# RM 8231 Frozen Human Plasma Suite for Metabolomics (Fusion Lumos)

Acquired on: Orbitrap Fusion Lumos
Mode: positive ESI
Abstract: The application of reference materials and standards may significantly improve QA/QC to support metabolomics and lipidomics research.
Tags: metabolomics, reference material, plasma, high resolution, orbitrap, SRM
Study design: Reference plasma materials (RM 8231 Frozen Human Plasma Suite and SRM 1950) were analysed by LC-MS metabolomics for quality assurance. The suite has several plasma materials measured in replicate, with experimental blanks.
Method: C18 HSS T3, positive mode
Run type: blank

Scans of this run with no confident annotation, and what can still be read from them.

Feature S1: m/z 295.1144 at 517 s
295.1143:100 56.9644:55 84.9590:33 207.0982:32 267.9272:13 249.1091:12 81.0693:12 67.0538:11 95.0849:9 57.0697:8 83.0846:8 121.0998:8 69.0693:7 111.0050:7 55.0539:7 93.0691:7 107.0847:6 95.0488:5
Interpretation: Mass differences fit CH2O2 to 249.1091. Peaks explained: 207.0982 C10H16NaO3+, 81.0693 C6H9+, 67.0538 C5H7+. Likely formula C13H20O6 ([M+Na]+, ion C13H20NaO6+). Confidence 0.79.

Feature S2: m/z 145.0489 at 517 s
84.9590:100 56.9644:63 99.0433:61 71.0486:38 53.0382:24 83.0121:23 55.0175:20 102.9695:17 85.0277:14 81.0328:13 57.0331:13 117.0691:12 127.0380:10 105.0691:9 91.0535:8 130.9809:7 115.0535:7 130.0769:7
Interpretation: Mass differences fit CH2O2 to 99.0433, C2H4O2 to 85.0277, CH2O2 + H2O to 81.0328, C2H2O3 to 71.0486. Peaks explained: 99.0433 C5H7O2+, 85.0277 C4H5O2+, 83.0121 C4H3O2+, 71.0486 C4H7O+, 55.0175 C3H3O+, 53.0382 C4H5+. Composition C6H9O4+; not identified further. Confidence 0.99.

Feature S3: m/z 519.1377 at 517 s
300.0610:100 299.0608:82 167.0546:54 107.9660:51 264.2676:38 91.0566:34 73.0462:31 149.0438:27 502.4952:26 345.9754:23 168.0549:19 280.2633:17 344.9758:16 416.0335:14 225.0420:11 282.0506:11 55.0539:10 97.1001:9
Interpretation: Likely siloxane background ion. This scan alone may not settle the call. Confidence 0.93.

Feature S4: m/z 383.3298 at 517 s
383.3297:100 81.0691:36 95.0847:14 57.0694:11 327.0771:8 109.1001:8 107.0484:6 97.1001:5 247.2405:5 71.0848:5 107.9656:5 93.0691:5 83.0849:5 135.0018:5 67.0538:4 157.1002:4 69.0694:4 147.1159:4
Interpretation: Assigned ions: 109.1001 C8H13+, 95.0847 C7H11+, 81.0691 C6H9+, 57.0694 C4H9+. Tentatively 3,5-cholestadien-7-one, CC(C)CCCC(C)C1CCC2C3C(=O)C=C4C=CCCC4(C)C3CCC12C or a related isomer (C27H42O, [M+H]+). Class: Steroids and steroid derivatives. Confidence 0.51.
Possible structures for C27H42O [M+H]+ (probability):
- 0.41 3,5-cholestadien-7-one, CC(C)CCCC(C)C1CCC2C3C(=O)C=C4C=CCCC4(C)C3CCC12C
- 0.20 CC(C)CCCC(C)C1CCC2C3=CC=C4CC(=O)CCC4(C)C3CCC21C
- 0.06 CC(C)CCCC(C)C1CCC2C3=CC(=O)C4CC=CCC4(C)C3CCC21C
- 0.33 other

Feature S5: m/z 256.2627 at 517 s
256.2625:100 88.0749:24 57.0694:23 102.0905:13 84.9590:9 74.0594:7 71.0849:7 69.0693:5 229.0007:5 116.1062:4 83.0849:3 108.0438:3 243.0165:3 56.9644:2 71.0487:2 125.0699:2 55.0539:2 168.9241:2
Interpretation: Main product ions: 102.0905 C5H12NO+, 88.0749 C4H10NO+, 74.0594 C3H8NO+, 57.0694 C4H9+. Likely Palmitamide, CCCCCCCCCCCCCCCC(N)=O or a close isomer (C16H33NO, [M+H]+). Class: Fatty Acyls. Confidence 0.76.
Possible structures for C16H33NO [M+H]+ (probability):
- 0.44 Palmitamide, CCCCCCCCCCCCCCCC(N)=O
- 0.56 other

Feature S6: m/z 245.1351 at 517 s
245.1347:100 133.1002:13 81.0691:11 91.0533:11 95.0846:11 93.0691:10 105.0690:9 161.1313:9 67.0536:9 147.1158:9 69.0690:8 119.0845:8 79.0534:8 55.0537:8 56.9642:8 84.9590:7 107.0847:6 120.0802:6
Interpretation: Small ions: 161.1313 C12H17+, 133.1002 C10H13+, 105.0690 C8H9+, 95.0846 C7H11+, 93.0691 C7H9+, 91.0533 C7H7+, 81.0691 C6H9+, 67.0536 C5H7+. No formula scored well. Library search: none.

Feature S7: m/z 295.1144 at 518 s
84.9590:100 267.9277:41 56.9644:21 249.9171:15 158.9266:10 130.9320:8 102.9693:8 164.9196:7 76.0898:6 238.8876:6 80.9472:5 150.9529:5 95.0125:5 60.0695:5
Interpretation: Ion formula probably C13H20NaO6+. This scan alone may not settle the call. Some main peaks are unassigned, so the spectrum may be mixed.

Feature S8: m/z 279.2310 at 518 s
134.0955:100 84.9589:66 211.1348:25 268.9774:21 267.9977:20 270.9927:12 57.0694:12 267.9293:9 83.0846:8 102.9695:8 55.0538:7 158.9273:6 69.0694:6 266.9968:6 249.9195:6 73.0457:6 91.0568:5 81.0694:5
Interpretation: Ion formula probably C18H31O2+. This scan alone may not settle the call. Some main peaks are unassigned, so the spectrum may be mixed.
